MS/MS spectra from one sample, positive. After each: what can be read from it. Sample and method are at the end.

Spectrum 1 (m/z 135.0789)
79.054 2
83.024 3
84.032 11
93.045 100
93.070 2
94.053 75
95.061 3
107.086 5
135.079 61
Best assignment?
Low-mass fragments fit 107.086 C8H11+, 93.045 C5H5N2+. RT = 2 s

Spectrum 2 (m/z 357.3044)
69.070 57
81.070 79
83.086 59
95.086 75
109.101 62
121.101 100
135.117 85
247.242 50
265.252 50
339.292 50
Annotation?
Low-mass fragments fit 109.101 C8H13+, 95.086 C7H11+, 83.086 C6H11+, 81.070 C6H9+, 69.070 C5H9+. RT = 4 s

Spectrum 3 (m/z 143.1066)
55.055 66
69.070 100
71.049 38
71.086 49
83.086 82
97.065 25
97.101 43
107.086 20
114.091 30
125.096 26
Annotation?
C8H15O2+; most likely C8H14O2 as [M+H]+. No structure assigned. Estimated probability 0.81. RT = 5 s.
Candidates for C8H14O2 [M+H]+, with the chance of each: CCCC1CCCC(=O)O1 10%; not listed 90%
Peak formulas, by exact mass: 125.096: C8H13O+ (H2O lost); 107.086: C8H11+ (2 H2O lost); 97.101: C7H13+ (CH2O2 lost); 97.065: C6H9O+ (C2H6O lost); 83.086: C6H11+ (C2H4O2 lost); 71.086: C5H11+ (C3H4O2 lost); 71.049: C4H7O+ (C4H8O lost); 69.070: C5H9+ (C3H6O2 lost); 55.055: C4H7+ (C4H8O2 lost)

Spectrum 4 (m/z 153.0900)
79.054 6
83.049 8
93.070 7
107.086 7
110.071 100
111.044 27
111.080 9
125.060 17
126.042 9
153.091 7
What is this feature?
C9H13O2+; most likely C9H12O2 as [M+H]+. No structure assigned. RT = 5 s

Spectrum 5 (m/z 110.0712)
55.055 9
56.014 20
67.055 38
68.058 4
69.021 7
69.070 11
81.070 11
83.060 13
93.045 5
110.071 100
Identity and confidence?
C5H8N3+; most likely C5H7N3 as [M+H]+. No structure assigned. RT = 8 s

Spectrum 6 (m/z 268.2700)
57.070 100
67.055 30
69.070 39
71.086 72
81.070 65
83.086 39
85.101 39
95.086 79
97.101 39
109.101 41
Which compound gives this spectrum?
Low-mass fragments fit 67.055 C5H7+, 57.070 C4H9+. RT = 10 s

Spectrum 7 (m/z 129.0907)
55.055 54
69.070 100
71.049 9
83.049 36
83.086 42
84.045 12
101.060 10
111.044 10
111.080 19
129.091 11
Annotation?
C7H13O2+; most likely C7H12O2 as [M+H]+. No structure assigned. Estimated probability 0.89. RT = 11 s.
Peak formulas, by exact mass: 129.091: C7H13O2+ precursor; 111.080: C7H11O+ (H2O lost); 101.060: C5H9O2+ (C2H4 lost); 83.086: C6H11+ (CH2O2 lost); 83.049: C5H7O+ (C2H6O lost); 71.049: C4H7O+ (C3H6O lost); 69.070: C5H9+ (C2H4O2 lost); 55.055: C4H7+ (C3H6O2 lost)

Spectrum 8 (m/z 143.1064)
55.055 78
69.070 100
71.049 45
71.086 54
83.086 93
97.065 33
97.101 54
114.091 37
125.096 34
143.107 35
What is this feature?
C8H15O2+; most likely C8H14O2 as [M+H]+. No structure assigned. Estimated probability 0.81. RT = 15 s.
Candidates for C8H14O2 [M+H]+, with the chance of each: CCCC1CCCC(=O)O1 10%; not listed 90%
Peak formulas, by exact mass: 143.107: C8H15O2+ precursor; 125.096: C8H13O+ (H2O lost); 97.101: C7H13+ (CH2O2 lost); 97.065: C6H9O+ (C2H6O lost); 83.086: C6H11+ (C2H4O2 lost); 71.086: C5H11+ (C3H4O2 lost); 71.049: C4H7O+ (C4H8O lost); 69.070: C5H9+ (C3H6O2 lost); 55.055: C4H7+ (C4H8O2 lost)

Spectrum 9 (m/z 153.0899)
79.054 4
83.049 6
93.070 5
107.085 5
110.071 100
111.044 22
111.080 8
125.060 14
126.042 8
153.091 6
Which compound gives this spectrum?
C9H13O2+; most likely C9H12O2 as [M+H]+. No structure assigned. RT = 16 s

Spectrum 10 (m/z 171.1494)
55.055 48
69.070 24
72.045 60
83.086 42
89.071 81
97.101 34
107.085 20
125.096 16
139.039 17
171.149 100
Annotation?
[M+H]+ of C9H18N2O, probably 3-Cyclohexyl-1,1-dimethylurea, CN(C)C(=O)NC1CCCCC1. Estimated probability 0.79. RT = 18 s.
Candidates for C9H18N2O [M+H]+, with the chance of each: 3-Cyclohexyl-1,1-dimethylurea, CN(C)C(=O)NC1CCCCC1 79%; N,N,4,4,6-pentamethyl-5,6-dihydro-1,3-oxazin-2-amine, CC1CC(C)(C)N=C(N(C)C)O1 5%; not listed 16%
Peak formulas, by exact mass: 171.149: C9H19N2O+ precursor; 125.096: C8H13O+ (CH6N2 lost); 107.085: C8H11+ (CH8N2O lost); 97.101: C7H13+ (C2H6N2O lost); 89.071: C3H9N2O+ (C6H10 lost); 83.086: C6H11+ (piece *C1CCCCC1); 72.045: C3H6NO+ (C6H13N lost); 69.070: C5H9+ (C4H10N2O lost); 55.055: C4H7+ (C5H12N2O lost)

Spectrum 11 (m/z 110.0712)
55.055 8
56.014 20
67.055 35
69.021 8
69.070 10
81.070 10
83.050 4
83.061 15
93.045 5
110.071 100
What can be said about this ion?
C5H8N3+; most likely C5H7N3 as [M+H]+. No structure assigned. RT = 19 s

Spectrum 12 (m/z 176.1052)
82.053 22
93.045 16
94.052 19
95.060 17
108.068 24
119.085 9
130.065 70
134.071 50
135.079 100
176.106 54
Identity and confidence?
Ion formula probably C9H15NNaO+. Another ion of the same compound would help confirm this. RT = 20 s

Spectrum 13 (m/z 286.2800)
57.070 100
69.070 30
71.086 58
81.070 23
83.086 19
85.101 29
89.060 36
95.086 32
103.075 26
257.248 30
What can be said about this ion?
Low-mass fragments fit 85.101 C6H13+, 83.086 C6H11+, 81.070 C6H9+, 71.086 C5H11+, 69.070 C5H9+, 57.070 C4H9+. RT = 20 s

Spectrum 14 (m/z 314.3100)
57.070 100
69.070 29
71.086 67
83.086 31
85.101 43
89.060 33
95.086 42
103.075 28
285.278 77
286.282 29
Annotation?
Low-mass fragments fit 95.086 C7H11+, 89.060 C4H9O2+, 85.101 C6H13+, 83.086 C6H11+, 71.086 C5H11+, 69.070 C5H9+, 57.070 C4H9+. Commonly read as 89.060 (polyethylene glycol unit), though other structures fit. RT = 20 s

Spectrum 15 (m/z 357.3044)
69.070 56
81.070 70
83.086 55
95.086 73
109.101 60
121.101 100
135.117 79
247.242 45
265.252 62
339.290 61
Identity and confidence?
Low-mass fragments fit 109.101 C8H13+, 95.086 C7H11+, 83.086 C6H11+, 81.070 C6H9+, 69.070 C5H9+. RT = 25 s

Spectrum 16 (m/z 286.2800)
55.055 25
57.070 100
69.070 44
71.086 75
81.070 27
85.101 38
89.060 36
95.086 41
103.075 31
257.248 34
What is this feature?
Low-mass fragments fit 85.101 C6H13+, 81.070 C6H9+, 71.086 C5H11+, 69.070 C5H9+, 57.070 C4H9+, 55.055 C4H7+. RT = 30 s

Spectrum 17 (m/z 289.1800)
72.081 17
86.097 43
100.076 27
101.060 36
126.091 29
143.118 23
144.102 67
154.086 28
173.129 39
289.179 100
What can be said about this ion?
Low-mass fragments fit 86.097 C5H12N+, 72.081 C4H10N+. Commonly read as 86.097 (leucine or isoleucine immonium), though other structures fit. RT = 34 s

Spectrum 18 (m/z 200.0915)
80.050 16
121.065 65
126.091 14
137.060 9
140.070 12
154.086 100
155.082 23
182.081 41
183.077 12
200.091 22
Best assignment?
The ion is C9H14NO4+. This scan alone may not settle the call. Estimated probability 0.97. RT = 37 s.
Peak formulas, by exact mass: 200.091: C9H14NO4+ precursor; 182.081: C9H12NO3+ (H2O lost); 154.086: C8H12NO2+ (CH2O2 lost); 140.070: C7H10NO2+ (C2H4O2 lost); 137.060: C8H9O2+ (CH5NO2 lost); 126.091: C7H12NO+ (C2H2O3 lost); 121.065: C8H9O+ (CH5NO3 lost); 80.050: C5H6N+ (C4H8O4 lost)

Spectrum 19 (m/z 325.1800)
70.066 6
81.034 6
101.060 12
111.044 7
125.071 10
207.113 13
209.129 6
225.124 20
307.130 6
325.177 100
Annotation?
Low-mass fragments fit 70.066 C4H8N+. Commonly read as 70.066 (proline immonium), though other structures fit. Tentative formulas, best first: C13H29N2O5S+ 0.08. RT = 39 s

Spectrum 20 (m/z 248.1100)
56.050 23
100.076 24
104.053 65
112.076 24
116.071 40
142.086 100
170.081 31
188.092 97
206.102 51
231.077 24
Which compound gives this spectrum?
Low-mass fragments fit 56.050 C3H6N+. RT = 41 s

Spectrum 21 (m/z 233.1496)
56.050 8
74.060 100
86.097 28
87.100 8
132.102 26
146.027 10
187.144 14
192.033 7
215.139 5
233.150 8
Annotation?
C10H21N2O4+; most likely C10H20N2O4 as [M+H]+. No structure assigned. Class: Carboxylic acids and derivatives. Estimated probability 0.97. RT = 43 s.
Candidates for C10H20N2O4 [M+H]+, with the chance of each: Threonylleucine, CC(C)CC(NC(=O)C(N)C(C)O)C(=O)O 30%; Thr-Ile, CCC(C)C(NC(=O)C(N)C(C)O)C(=O)O 10%; not listed 60%
Peak formulas, by exact mass: 233.150: C10H21N2O4+ precursor; 215.139: C10H19N2O3+ (H2O lost); 187.144: C9H19N2O2+ (CH2O2 lost); 132.102: C6H14NO2+ (C4H7NO2 lost); 86.097: C5H12N+ (C5H9NO4 lost); 74.060: C3H8NO+ (C7H13NO3 lost); 56.050: C3H6N+ (C7H15NO4 lost)

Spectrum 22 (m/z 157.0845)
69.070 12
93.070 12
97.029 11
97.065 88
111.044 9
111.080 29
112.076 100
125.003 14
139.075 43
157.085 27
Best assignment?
Ion formula probably C8H13O3+. This scan alone may not settle the call. Estimated probability 0.72. RT = 46 s.
Candidates for C8H12O3 [M+H]+, with the chance of each: 6-(2-oxopropyl)oxan-2-one, CC(=O)CC1CCCC(=O)O1 9%; 5-butanoyloxolan-2-one, CCCC(=O)C1CCC(=O)O1 5%; not listed 86%
Peak formulas, by exact mass: 157.085: C8H13O3+ precursor; 139.075: C8H11O2+ (H2O lost); 111.080: C7H11O+ (CH2O2 lost); 111.044: C6H7O2+ (C2H6O lost); 97.065: C6H9O+ (C2H4O2 lost); 97.029: C5H5O2+ (C3H8O lost); 93.070: C7H9+ (CH2O2 + H2O lost); 69.070: C5H9+ (C3H4O3 lost)

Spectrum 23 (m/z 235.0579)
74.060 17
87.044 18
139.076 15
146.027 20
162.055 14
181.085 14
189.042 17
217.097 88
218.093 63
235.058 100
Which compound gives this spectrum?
Ion formula probably C10H12NaO5+. This scan alone may not settle the call. RT = 46 s

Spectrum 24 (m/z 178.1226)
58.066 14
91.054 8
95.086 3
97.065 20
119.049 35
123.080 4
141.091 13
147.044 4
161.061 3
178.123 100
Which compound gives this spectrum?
[M]+ of C11H16NO; best candidate, uncertain: trimethyl(phenacyl)azanium, C[N+](C)(C)CC(=O)c1ccccc1. Estimated probability 0.66. RT = 46 s.
Candidates for C11H16NO [M]+, with the chance of each: trimethyl(phenacyl)azanium, C[N+](C)(C)CC(=O)c1ccccc1 66%; not listed 34%
Peak formulas, by exact mass: 178.123: C11H16NO+ precursor; 123.080: C8H11O+ (C3H5N lost); 119.049: C8H7O+ (C3H9N lost); 97.065: C6H9O+ (C5H7N lost); 95.086: C7H11+ (C4H5NO lost); 91.054: C7H7+ (C4H9NO lost); 58.066: C3H8N+ (C8H8O lost)

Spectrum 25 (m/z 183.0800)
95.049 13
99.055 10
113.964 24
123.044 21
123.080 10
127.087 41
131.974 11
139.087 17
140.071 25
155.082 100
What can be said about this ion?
Ion formula probably C13H11O+. The call may need more than this one scan. RT = 48 s

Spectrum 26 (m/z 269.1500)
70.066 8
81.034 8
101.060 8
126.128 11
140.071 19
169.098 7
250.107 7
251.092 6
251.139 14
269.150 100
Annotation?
Ion formula probably C13H21N2O4+. Estimated probability 0.55. RT = 48 s.
Peak formulas, by exact mass: 269.150: C13H21N2O4+ precursor; 251.139: C13H19N2O3+ (H2O lost); 169.098: C8H13N2O2+ (C5H8O2 lost); 140.071: C7H10NO2+ (C6H11NO2 lost); 126.128: C8H16N+ (C5H5NO4 lost); 101.060: C5H9O2+ (C8H12N2O2 lost); 81.034: C5H5O+ (C8H16N2O3 lost); 70.066: C4H8N+ (C9H13NO4 lost)

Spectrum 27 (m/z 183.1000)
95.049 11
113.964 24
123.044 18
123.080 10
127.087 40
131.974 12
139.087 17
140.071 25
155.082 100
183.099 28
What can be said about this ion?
C10H15O3+; most likely C10H14O3 as [M+H]+. No structure assigned. Some main peaks are unassigned, so the spectrum may be mixed. RT = 49 s

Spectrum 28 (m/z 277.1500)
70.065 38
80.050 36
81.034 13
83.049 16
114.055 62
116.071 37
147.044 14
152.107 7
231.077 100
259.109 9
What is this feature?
Low-mass fragments fit 116.071 C5H10NO2+, 114.055 C5H8NO2+, 80.050 C5H6N+, 70.065 C4H8N+. Commonly read as 70.065 (proline immonium), though other structures fit. RT = 49 s

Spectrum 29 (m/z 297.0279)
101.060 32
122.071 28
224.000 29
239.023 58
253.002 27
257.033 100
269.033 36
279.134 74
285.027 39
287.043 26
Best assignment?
Losses from the precursor: CO to 269.033. RT = 50 s

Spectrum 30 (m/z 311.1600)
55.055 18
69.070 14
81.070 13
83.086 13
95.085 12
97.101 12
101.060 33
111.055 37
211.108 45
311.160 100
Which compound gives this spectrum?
Ion formula probably C15H23N2O5+. Another ion of the same compound would help confirm this. Estimated probability 0.51. RT = 50 s.
Peak formulas, by exact mass: 311.160: C15H23N2O5+ precursor; 211.108: C10H15N2O3+ (C5H8O2 lost); 111.055: C5H7N2O+; 101.060: C5H9O2+; 97.101: C7H13+; 95.085: C7H11+; 83.086: C6H11+; 81.070: C6H9+; 69.070: C5H9+; 55.055: C4H7+

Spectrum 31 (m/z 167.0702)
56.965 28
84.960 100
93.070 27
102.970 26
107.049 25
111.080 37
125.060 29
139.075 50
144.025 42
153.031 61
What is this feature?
Losses from the precursor: CO to 139.075, C2H2O to 125.060, C2H4O2 to 107.049, C2H2O3 to 93.070. Low-mass fragments fit 93.070 C7H9+. RT = 51 s

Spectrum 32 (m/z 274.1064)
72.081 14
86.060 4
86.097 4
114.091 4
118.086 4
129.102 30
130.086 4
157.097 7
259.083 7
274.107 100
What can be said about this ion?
Low-mass fragments fit 118.086 C5H12NO2+, 86.097 C5H12N+, 86.060 C4H8NO+, 72.081 C4H10N+. RT = 51 s

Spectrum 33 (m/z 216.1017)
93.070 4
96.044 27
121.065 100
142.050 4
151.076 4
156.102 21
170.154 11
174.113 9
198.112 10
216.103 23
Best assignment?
Ion formula probably C13H14NO2+. Estimated probability 0.56. RT = 56 s.
Peak formulas, by exact mass: 216.103: C13H14NO2+ precursor; 121.065: C8H9O+ (C5H5NO lost); 96.044: C5H6NO+ (C8H8O lost); 93.070: C7H9+ (C6H5NO2 lost)

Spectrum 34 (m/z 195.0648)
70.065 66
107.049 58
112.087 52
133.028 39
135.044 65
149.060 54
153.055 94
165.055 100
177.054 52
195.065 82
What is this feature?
Losses from the precursor: CH2O to 165.055, C2H2O to 153.055, CH2O2 to 149.060, C2H4O2 to 135.044. RT = 56 s

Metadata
Species: Homo sapiens
Instrument: Q Exactive
Study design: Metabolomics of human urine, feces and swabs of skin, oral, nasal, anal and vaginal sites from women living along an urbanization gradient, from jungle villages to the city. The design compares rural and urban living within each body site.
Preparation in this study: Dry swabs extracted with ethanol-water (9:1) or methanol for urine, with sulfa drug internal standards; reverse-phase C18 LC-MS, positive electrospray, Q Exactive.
Run details: material: feces; clinical group: healthy; extract: ethanol-water (9:1); method: C18 positive ESI, Q Exactive
Data set: Amerindians UrbanizationGradient
